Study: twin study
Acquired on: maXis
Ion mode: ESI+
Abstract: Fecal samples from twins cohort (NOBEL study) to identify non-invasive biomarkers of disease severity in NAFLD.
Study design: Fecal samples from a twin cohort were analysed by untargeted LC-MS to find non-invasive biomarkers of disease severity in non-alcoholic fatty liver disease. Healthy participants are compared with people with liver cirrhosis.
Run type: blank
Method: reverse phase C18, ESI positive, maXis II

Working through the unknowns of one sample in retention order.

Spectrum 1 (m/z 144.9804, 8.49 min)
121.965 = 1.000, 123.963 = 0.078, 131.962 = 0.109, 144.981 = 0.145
Likely inorganic or metal-containing ion.

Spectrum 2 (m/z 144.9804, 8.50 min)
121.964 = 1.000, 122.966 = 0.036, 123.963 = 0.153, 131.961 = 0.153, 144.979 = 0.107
Likely inorganic or metal-containing ion.

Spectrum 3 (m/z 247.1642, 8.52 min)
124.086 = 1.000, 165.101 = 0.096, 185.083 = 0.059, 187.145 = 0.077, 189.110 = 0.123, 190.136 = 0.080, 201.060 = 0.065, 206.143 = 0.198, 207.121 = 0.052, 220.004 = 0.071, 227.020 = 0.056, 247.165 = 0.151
Tentative composition C11H23N2O4+.

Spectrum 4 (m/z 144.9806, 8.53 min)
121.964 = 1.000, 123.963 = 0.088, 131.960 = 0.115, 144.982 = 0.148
Likely inorganic or metal-containing ion.

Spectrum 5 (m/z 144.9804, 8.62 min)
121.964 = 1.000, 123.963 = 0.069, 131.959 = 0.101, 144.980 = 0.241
Likely inorganic or metal-containing ion.

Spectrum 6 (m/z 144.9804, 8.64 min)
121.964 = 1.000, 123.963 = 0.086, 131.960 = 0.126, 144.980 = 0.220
Likely inorganic or metal-containing ion.

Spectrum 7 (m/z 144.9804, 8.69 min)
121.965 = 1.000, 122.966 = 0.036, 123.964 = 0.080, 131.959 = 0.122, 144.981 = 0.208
Likely inorganic or metal-containing ion.

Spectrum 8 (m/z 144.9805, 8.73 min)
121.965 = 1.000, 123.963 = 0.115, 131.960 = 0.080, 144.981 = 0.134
Likely inorganic or metal-containing ion.

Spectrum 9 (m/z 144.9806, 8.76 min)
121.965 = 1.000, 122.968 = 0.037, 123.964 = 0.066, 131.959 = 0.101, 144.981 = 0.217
Likely inorganic or metal-containing ion.

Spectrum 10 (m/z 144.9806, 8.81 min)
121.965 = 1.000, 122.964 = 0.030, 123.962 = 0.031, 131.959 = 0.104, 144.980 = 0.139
Likely inorganic or metal-containing ion.

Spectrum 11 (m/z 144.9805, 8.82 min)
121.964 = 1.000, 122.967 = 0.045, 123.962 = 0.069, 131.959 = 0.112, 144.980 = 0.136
Likely inorganic or metal-containing ion.

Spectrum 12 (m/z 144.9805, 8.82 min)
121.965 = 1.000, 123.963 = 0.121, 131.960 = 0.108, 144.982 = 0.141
Likely inorganic or metal-containing ion.

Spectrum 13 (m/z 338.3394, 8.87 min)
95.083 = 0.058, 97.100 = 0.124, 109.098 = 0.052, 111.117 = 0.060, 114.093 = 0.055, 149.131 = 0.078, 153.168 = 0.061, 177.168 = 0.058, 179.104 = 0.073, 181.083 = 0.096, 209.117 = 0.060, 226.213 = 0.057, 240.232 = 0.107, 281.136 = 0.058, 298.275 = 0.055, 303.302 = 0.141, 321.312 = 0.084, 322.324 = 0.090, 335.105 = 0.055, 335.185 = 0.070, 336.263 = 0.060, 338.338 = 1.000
Tentative composition C22H44NO+. A better scan would help confirm this.

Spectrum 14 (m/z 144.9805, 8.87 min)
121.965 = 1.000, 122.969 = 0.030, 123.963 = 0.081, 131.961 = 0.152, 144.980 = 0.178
Likely inorganic or metal-containing ion.

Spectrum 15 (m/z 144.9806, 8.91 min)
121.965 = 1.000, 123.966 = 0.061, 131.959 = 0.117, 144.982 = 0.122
Likely inorganic or metal-containing ion.

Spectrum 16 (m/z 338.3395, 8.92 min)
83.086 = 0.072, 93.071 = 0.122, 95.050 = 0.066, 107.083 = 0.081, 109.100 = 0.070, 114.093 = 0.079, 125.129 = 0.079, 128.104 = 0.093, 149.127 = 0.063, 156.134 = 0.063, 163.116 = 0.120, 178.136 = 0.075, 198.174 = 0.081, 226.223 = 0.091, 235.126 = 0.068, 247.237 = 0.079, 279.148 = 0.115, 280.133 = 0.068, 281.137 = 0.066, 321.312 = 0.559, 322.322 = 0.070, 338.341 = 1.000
Tentative composition C22H44NO+. A better scan would help confirm this.

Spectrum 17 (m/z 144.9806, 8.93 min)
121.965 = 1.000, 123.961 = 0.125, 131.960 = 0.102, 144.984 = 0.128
Likely inorganic or metal-containing ion.

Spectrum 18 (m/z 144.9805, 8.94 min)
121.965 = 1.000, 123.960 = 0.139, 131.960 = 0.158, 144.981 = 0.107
Likely inorganic or metal-containing ion.

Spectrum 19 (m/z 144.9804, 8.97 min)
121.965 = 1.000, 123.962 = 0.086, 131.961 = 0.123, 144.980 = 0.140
Likely inorganic or metal-containing ion.

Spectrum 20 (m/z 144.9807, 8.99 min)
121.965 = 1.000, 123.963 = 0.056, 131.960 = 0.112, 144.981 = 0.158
Likely inorganic or metal-containing ion.

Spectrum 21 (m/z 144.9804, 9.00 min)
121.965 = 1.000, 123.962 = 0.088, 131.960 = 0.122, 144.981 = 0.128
Likely inorganic or metal-containing ion.

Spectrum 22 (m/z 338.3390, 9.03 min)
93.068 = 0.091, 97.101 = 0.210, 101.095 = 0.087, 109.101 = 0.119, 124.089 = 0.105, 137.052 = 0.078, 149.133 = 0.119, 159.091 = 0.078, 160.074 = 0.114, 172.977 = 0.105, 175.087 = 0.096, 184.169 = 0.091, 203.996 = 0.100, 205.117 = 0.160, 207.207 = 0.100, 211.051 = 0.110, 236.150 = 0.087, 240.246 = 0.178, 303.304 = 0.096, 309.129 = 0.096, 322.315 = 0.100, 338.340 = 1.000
No formula scored well. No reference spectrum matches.
